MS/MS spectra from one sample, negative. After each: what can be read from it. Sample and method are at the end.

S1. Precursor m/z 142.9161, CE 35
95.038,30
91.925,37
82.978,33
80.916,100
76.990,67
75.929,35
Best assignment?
Reads as inorganic or metal-containing ion. A better scan would help confirm this. Estimated probability 0.78. Observed at 9.3 min.

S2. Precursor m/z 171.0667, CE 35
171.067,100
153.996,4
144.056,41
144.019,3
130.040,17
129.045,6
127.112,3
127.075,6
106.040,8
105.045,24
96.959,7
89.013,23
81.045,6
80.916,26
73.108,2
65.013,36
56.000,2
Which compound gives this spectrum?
Tentative composition C9H7N4-. The call may need more than this one scan. Observed at 9.3 min.

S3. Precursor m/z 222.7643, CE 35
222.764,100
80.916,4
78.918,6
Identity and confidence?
Reads as inorganic or metal-containing ion. Estimated probability 0.80. Observed at 9.3 min.

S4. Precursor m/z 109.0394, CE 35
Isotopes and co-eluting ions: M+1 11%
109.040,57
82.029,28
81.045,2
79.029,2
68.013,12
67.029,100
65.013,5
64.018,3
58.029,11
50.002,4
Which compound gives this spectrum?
Losses from the precursor: HCN to 82.029, C2H2O to 67.029. Observed at 9.4 min.

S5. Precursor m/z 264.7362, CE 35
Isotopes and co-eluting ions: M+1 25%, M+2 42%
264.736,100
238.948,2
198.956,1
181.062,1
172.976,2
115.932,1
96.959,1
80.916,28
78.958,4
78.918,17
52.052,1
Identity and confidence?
Reads as inorganic or metal-containing ion. Estimated probability 0.80. Observed at 9.4 min.

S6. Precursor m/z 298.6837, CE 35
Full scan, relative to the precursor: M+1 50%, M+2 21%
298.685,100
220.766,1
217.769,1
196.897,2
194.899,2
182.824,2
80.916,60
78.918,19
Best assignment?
Reads as inorganic or metal-containing ion. Estimated probability 0.80. Observed at 9.4 min.

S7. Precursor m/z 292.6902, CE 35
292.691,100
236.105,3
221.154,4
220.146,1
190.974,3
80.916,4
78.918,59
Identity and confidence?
Reads as inorganic or metal-containing ion. Estimated probability 0.80. Observed at 9.5 min.

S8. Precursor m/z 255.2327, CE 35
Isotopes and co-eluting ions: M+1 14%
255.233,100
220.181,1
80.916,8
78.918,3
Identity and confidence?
Ion formula C16H31O2-; adduct and structure open. Observed at 9.5 min.

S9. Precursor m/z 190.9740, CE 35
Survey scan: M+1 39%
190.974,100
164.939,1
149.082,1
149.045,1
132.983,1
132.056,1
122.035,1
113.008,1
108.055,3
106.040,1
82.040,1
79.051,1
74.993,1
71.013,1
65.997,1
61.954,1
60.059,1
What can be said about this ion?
Reads as inorganic or metal-containing ion. A better scan would help confirm this. Estimated probability 0.78. Observed at 9.5 min.

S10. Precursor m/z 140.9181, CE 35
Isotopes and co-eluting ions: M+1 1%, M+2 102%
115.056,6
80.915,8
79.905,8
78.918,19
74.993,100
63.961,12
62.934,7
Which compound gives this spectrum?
Reads as inorganic or metal-containing ion. A better scan would help confirm this. Estimated probability 0.78. Observed at 9.5 min.

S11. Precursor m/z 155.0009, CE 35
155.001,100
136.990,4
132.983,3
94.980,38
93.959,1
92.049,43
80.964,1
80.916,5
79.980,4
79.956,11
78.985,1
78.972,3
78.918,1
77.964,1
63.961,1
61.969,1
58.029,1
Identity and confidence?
Reads as inorganic or metal-containing ion. Estimated probability 0.80. Observed at 9.5 min.

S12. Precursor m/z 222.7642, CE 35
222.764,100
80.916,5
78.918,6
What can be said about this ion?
Reads as inorganic or metal-containing ion. Estimated probability 0.80. Observed at 9.5 min.

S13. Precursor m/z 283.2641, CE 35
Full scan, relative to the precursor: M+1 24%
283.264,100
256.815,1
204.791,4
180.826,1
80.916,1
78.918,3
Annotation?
Tentative composition C18H35O2-. A better scan would help confirm this. Observed at 9.5 min.

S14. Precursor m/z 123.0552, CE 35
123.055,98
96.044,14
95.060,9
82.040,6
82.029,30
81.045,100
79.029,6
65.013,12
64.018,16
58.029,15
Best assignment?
Losses from the precursor: HCN to 96.044, C2H2O to 81.045. Observed at 9.5 min.

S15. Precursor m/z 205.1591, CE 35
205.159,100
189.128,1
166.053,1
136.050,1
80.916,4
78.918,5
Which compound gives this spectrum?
Tentative composition C14H21O-. A better scan would help confirm this. Observed at 9.6 min.

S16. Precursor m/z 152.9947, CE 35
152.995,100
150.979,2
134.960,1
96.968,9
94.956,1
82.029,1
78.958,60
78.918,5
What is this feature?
Reads as inorganic or metal-containing ion. Estimated probability 0.80. Observed at 9.6 min.

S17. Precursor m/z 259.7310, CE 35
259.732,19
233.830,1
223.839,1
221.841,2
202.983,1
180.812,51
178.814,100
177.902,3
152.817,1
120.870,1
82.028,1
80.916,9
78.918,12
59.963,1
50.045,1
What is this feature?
Reads as inorganic or metal-containing ion. Estimated probability 0.80. Observed at 9.6 min.

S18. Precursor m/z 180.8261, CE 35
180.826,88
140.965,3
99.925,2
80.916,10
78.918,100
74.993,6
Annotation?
Reads as inorganic or metal-containing ion. Estimated probability 0.80. Observed at 9.6 min.

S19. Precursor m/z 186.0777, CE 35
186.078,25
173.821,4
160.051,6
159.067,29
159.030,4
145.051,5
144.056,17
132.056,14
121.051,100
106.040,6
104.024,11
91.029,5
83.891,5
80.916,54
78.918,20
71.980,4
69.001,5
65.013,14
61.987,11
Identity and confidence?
Ion formula C9H8N5-; adduct and structure open. A better scan would help confirm this. Observed at 9.6 min.

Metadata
Acquired on: Q Exactive
Latitude and longitude as deposited: 48.15 N, 123.01 W
Material: marine particulate matter on filter
Time: 6 hours
Setting: Puget Sound seawater, 8 m depth, summer
Method: HILIC negative mode DDA
Treatment: 13C7,15N-labelled homarine
Dose: 90 nM
Data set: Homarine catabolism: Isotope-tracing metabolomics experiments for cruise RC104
